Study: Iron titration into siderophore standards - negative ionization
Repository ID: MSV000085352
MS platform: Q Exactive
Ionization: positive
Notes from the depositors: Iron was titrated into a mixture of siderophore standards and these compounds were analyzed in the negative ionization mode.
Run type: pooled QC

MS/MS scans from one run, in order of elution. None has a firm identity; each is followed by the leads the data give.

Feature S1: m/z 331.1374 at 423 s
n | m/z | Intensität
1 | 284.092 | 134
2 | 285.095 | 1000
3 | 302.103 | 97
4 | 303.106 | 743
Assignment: Neutral losses: C2H4 to 303.106, C2H6O to 285.095.

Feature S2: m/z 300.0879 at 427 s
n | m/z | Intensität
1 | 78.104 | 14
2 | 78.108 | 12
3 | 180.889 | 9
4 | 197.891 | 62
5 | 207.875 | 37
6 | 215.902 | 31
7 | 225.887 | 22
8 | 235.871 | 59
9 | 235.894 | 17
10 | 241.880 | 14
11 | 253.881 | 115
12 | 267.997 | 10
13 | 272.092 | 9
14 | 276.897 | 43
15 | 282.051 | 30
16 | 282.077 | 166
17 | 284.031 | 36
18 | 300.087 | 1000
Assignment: Neutral losses: H2O to 282.077.

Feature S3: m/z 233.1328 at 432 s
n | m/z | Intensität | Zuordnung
1 | 78.100 | 44 | 
2 | 78.105 | 62 | 
3 | 78.108 | 62 | 
4 | 91.055 | 274 | C7H7+
5 | 105.070 | 194 | C8H9+
6 | 113.964 | 198 | 
7 | 117.070 | 94 | C9H9+
8 | 131.974 | 108 | 
9 | 155.086 | 97 | C12H11+ (loss of C6H6)
10 | 168.925 | 49 | 
11 | 168.948 | 48 | 
12 | 191.086 | 119 | C15H11+ (loss of C3H6)
13 | 205.102 | 62 | C16H13+ (loss of C2H4)
14 | 208.034 | 125 | 
15 | 209.951 | 59 | 
16 | 215.089 | 92 | 
17 | 218.109 | 115 | C17H14+•
18 | 233.133 | 1000 | C18H17+ (precursor)
Assignment: Ion formula probably C18H17+. (p = 0.66)

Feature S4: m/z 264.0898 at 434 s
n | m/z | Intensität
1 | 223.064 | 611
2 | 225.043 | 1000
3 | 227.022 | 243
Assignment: Reads as siloxane background ion. (p = 0.95)

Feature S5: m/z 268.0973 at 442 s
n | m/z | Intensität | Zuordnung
1 | 77.012 | 5 | 
2 | 78.097 | 5 | 
3 | 78.103 | 9 | 
4 | 78.107 | 6 | 
5 | 112.091 | 6 | 
6 | 122.141 | 6 | 
7 | 184.112 | 49 | C13H14N+ (loss of C3O3)
8 | 212.107 | 115 | C14H14NO+ (loss of C2O2)
9 | 227.040 | 15 | 
10 | 240.101 | 15 | C15H14NO2+ (loss of CO)
11 | 268.097 | 1000 | C16H14NO3+ (precursor)
Assignment: Ion formula C16H14NO3+; adduct and structure open. Likely class: Coumarins and derivatives. (p = 1.00).
Chance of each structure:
- Coumarin 343, O=C(O)c1cc2cc3c4c(c2oc1=O)CCCN4CCC3 as [M+H-H2O]+ 0.30
- Cc1cc(=O)oc2c1c(=O)n1c3c(cccc23)CCC1 as [M+H]+ 0.04
- none of these 0.66

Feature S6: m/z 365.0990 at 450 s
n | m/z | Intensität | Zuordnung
1 | 182.064 | 27 | C9H12NOS+
2 | 190.032 | 66 | C10H8NOS+
3 | 200.074 | 252 | C9H14NO2S+
4 | 212.074 | 451 | C10H14NO2S+
5 | 246.062 | 78 | C10H16NO2S2+
6 | 324.112 | 78 | 
7 | 365.099 | 1000 | C17H21N2O3S2+ (precursor)
Assignment: Ion formula probably C17H21N2O3S2+. (p = 0.80)

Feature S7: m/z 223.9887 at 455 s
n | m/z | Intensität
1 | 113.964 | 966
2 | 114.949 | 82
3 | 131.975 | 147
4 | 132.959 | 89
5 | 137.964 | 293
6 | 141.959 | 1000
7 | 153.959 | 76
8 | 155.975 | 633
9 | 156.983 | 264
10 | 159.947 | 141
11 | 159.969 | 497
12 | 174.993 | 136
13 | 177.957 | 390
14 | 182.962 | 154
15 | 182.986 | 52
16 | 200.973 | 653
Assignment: Reads as inorganic or metal-containing ion. (p = 0.80)

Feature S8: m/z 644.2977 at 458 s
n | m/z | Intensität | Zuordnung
1 | 268.097 | 1000 | C16H14NO3+
2 | 286.107 | 382 | C16H16NO4+
3 | 314.138 | 329 | C18H20NO4+
Assignment: Ion formula probably C36H42N3O8+. This ion alone may not settle the call. (p = 0.90)

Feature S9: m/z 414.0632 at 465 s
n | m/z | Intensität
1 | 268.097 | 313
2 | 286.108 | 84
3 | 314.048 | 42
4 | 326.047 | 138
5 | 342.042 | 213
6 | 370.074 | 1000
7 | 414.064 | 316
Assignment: Neutral losses: CO2 to 370.074. Formula candidates: C12H20N3O9S2+ 0.62. Top candidate: [M+H]+ of C12H19N3O9S2. Under C12H20N3O9S2+: peaks explained: 370.074 C11H20N3O7S2+, 342.042 C9H16N3O7S2+, 326.047 C9H16N3O6S2+, 314.048 C8H16N3O6S2+, 268.097 C8H18N3O5S+.

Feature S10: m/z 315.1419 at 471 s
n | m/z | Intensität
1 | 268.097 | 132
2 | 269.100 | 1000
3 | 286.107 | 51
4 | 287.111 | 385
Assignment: Neutral losses: C2H4 to 287.111, C2H6O to 269.100. Formula candidates: C13H24NaO7+ 0.18.

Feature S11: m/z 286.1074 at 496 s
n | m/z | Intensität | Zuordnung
1 | 78.102 | 75 | 
2 | 108.045 | 47 | C6H6NO+
3 | 109.048 | 71 | 
4 | 110.061 | 43 | C6H8NO+
5 | 112.066 | 42 | 
6 | 156.011 | 172 | 
7 | 157.015 | 231 | 
8 | 268.097 | 1000 | C16H14NO3+ (loss of H2O)
9 | 286.108 | 443 | C16H16NO4+ (precursor)
Assignment: Likely formula C16H15NO4 ([M+H]+, ion C16H16NO4+). (p = 0.86).
Chance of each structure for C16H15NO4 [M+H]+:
- Coumarin 343, O=C(O)c1cc2cc3c4c(c2oc1=O)CCCN4CCC3 0.41
- none of these 0.59

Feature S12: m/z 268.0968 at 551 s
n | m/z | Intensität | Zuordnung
1 | 88.458 | 13 | 
2 | 89.623 | 13 | 
3 | 184.112 | 33 | C13H14N+ (loss of C3O3)
4 | 212.107 | 124 | C14H14NO+ (loss of C2O2)
5 | 238.377 | 16 | 
6 | 239.507 | 17 | 
7 | 268.097 | 1000 | C16H14NO3+ (precursor)
Assignment: Ion formula C16H14NO3+; adduct and structure open. (p = 0.94).
Chance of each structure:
- Coumarin 343, O=C(O)c1cc2cc3c4c(c2oc1=O)CCCN4CCC3 as [M+H-H2O]+ 0.30
- Cc1cc(=O)oc2c1c(=O)n1c3c(cccc23)CCC1 as [M+H]+ 0.09
- none of these 0.61

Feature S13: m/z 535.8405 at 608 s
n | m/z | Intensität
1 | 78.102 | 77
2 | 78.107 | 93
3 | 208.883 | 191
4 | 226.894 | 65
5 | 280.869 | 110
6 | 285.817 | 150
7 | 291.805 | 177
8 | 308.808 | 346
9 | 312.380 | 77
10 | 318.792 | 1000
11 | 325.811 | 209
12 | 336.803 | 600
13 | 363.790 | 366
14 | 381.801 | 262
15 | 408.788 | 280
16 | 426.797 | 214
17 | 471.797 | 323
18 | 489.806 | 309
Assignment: Reads as inorganic or metal-containing ion. (p = 0.80)

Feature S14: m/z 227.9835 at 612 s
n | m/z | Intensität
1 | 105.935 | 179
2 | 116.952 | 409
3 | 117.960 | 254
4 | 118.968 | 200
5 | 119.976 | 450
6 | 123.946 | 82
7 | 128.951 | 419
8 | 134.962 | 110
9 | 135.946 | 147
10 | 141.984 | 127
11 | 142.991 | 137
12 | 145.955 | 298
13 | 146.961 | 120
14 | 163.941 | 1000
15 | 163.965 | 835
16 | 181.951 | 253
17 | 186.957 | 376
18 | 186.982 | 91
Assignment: Reads as inorganic or metal-containing ion. (p = 0.80)
